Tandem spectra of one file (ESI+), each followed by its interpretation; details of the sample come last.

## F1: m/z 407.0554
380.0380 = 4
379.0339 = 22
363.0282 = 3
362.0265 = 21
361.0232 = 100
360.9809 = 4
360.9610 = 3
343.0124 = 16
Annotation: Best ion formula, uncertain: C25H11O6+. Possibly formed in the source. Some main peaks are unassigned, so the spectrum may be mixed. RT = 223 s

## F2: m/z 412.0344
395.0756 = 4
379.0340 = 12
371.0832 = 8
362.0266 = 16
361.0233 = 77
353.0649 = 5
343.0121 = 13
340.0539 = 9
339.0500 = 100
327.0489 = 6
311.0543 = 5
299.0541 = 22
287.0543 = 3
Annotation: Ranked ion formulas (unconfirmed): C15H14F3KN3O3S+, score 0.66. The first would be C15H14F3N3O3S as [M+K]+. If C15H14F3KN3O3S+: peaks explained: 379.0340 C15H14F2KN2O3S+, 299.0541 C14H13F2O3S+. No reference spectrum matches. RT = 223 s

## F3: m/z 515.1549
303.0858 = 6 C16H15O6+
178.0582 = 11
177.0547 = 100 C10H9O3+
177.0332 = 4
145.0285 = 20 C9H5O2+
127.0406 = 4
109.0297 = 3
Annotation: Ion C26H27O11+, likely [M+H]+ of C26H26O11; structure open. Class: Cinnamic acids and derivatives. RT = 223 s.
Possible structures for C26H28O12 [M+H-H2O]+ (probability): COc1cc(C=CC(=O)OC2C(O)C(O)C(O)C(OC(=O)C=Cc3ccc(O)c(OC)c3)C2O)ccc1O: 0.09; COc1cc(C=CC(=O)OC2C(O)C(O)C(OC(=O)C=Cc3ccc(O)c(OC)c3)C(O)C2O)ccc1O: 0.06; none of these: 0.85

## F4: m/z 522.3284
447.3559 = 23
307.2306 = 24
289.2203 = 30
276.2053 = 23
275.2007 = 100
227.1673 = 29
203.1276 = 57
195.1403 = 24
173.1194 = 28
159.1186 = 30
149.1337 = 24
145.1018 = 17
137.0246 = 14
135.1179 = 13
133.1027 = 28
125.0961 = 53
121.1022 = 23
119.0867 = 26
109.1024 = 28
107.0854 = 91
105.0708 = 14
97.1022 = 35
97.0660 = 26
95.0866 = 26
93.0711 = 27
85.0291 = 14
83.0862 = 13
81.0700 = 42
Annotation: Small ions: 145.1018 C11H13+, 135.1179 C10H15+, 121.1022 C9H13+, 107.0854 C8H11+, 105.0708 C8H9+, 97.1022 C7H13+, 85.0291 C4H5O2+, 83.0862 C6H11+, 81.0700 C6H9+. No confident formula. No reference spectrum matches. RT = 224 s

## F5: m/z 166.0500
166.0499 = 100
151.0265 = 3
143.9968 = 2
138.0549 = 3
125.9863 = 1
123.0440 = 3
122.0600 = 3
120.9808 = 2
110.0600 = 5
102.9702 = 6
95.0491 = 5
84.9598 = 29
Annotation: Probably not a sample metabolite as such: calcium adduct ion, CaC2H12N3O3+. RT = 224 s

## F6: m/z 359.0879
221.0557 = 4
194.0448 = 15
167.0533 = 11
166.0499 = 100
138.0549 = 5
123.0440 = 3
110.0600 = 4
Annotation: Ranked ion formulas (unconfirmed): C12H20N2NaO7S+, score 0.28. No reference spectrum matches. RT = 224 s

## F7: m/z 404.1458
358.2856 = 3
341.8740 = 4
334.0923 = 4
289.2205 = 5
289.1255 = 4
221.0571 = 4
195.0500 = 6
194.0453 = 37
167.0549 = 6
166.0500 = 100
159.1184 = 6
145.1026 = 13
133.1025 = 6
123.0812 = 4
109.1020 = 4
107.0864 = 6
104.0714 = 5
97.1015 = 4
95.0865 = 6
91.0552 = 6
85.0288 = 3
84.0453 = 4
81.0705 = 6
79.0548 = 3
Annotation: Small ions: 107.0864 C8H11+, 104.0714 C4H10NO2+, 95.0865 C7H11+, 91.0552 C7H7+, 81.0705 C6H9+. No confident formula. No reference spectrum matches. RT = 225 s

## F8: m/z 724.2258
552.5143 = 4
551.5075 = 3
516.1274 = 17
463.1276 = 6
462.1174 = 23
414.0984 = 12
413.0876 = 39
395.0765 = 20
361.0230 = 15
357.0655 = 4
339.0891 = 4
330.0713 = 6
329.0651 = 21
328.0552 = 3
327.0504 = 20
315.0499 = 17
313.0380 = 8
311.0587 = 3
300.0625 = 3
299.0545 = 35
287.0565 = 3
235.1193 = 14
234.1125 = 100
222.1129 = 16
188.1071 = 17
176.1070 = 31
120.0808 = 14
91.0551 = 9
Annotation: Small ions: 120.0808 C8H10N+, 91.0551 C7H7+. No confident formula. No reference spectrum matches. RT = 225 s

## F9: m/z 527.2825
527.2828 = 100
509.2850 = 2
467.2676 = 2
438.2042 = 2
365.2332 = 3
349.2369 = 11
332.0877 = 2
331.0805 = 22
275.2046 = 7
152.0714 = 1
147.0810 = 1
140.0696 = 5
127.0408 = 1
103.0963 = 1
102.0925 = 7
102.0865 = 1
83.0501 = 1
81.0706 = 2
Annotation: The ion is C25H44NaO10+. This ion alone may not settle the call. RT = 225 s

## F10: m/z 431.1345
431.1395 = 9
413.1234 = 75 C22H21O8+ (loss of H2O)
396.1207 = 12
395.1145 = 70 C22H19O7+ (loss of 2 H2O)
370.1041 = 12 C20H18O7+•
369.0960 = 60 C20H17O7+ (loss of C2H6O2)
367.1230 = 8
357.1024 = 28
353.1053 = 20
352.0941 = 12 C20H16O6+•
351.0854 = 72 C20H15O6+ (loss of C2H8O3)
341.1069 = 12
339.0900 = 10
337.0733 = 11
336.0666 = 22
327.0860 = 58 C18H15O6+
314.0783 = 33 C17H14O6+•
313.0698 = 100 C17H13O6+
301.0740 = 24
147.1183 = 12
137.0249 = 11
119.0870 = 30
107.0867 = 25
106.0507 = 22
95.0864 = 8 C7H11+
93.0705 = 9 C7H9+
91.0549 = 10 C7H7+
89.0603 = 10 C4H9O2+
Annotation: Tentatively Torosaflavone B, COc1ccc(-c2cc(=O)c3c(O)c(C4CC(O)C(O)C(C)O4)c(O)cc3o2)cc1O or a related isomer (C22H22O9, [M+H]+). Class: Flavonoids. RT = 226 s.
Possible structures for C22H22O9 [M+H]+ (probability): Alternanthin, COc1cc(-c2cc(=O)c3c(O)c(C4CC(O)C(O)C(C)O4)c(O)cc3o2)ccc1O: 0.16; Torosaflavone B, COc1ccc(-c2cc(=O)c3c(O)c(C4CC(O)C(O)C(C)O4)c(O)cc3o2)cc1O: 0.06; none of these: 0.78

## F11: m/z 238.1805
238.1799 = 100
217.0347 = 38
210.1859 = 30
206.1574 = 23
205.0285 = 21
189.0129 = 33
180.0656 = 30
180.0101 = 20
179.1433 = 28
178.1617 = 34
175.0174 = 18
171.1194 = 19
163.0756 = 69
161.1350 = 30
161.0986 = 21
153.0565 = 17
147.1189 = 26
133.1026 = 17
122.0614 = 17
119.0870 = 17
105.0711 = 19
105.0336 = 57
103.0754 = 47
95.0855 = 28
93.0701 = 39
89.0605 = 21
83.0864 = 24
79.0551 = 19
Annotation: Best ion formula, uncertain: C14H24NO2+. RT = 227 s

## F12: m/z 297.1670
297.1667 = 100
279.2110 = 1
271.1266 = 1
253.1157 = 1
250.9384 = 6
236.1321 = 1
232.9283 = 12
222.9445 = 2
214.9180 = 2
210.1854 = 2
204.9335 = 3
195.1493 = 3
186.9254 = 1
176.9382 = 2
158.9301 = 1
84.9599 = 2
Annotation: Reads as inorganic or metal-containing ion. A better scan would help confirm this. RT = 227 s

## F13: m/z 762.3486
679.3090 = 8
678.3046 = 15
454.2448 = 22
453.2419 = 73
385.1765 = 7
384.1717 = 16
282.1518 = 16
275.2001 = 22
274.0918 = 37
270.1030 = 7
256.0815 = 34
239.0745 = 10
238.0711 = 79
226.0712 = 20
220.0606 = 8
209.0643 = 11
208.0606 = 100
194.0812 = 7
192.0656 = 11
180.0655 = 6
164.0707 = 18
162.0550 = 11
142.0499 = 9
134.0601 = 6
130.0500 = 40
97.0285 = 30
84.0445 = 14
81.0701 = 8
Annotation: Small ions: 142.0499 C6H8NO3+, 130.0500 C5H8NO3+, 84.0445 C4H6NO+, 81.0701 C6H9+. No confident formula. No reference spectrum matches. RT = 228 s

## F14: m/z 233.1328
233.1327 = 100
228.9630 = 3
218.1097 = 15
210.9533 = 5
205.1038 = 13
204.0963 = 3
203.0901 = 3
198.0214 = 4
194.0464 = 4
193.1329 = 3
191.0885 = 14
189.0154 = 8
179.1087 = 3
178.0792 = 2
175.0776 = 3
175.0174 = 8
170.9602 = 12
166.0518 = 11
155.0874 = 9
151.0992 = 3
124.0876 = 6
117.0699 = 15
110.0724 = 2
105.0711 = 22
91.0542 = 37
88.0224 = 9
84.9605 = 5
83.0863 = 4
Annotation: The ion is C18H17+. A better scan would help confirm this. RT = 229 s

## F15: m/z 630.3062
555.2728 = 8 C36H35N4O2+ (loss of C2H5NO2)
485.2657 = 8 C32H37O4+
484.2559 = 7
483.2523 = 21
467.2423 = 7 C29H31N4O2+
466.2451 = 34
465.2418 = 100 C32H33O3+
453.2417 = 6 C31H33O3+
414.1820 = 8 C25H24N3O3+
397.1770 = 6
396.1713 = 12 C25H22N3O2+
380.2250 = 7
362.2145 = 8
312.1621 = 24 C22H20N2+•
306.2134 = 6
305.2101 = 27 C19H29O3+
294.1519 = 16
273.1845 = 12 C18H25O2+
268.0869 = 14 C18H10N3+
253.0641 = 6
231.0435 = 17
150.0374 = 6
145.1013 = 6 C11H13+
145.0608 = 13 C5H9N2O3+
125.0962 = 6 C8H13O+
119.0856 = 7 C9H11+
107.0868 = 5
81.0700 = 18 C6H9+
Annotation: Best ion formula, uncertain: C38H40N5O4+. This ion alone may not settle the call. RT = 229 s

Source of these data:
Organism: Zea mays
Acquired on: Q-Exactive
Preparation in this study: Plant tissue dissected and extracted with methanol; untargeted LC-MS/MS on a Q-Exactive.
Treatment: untreated control
Extract: methanol
Material: corn plant tissue
Dataset: Corn-Bacillus Interaction V
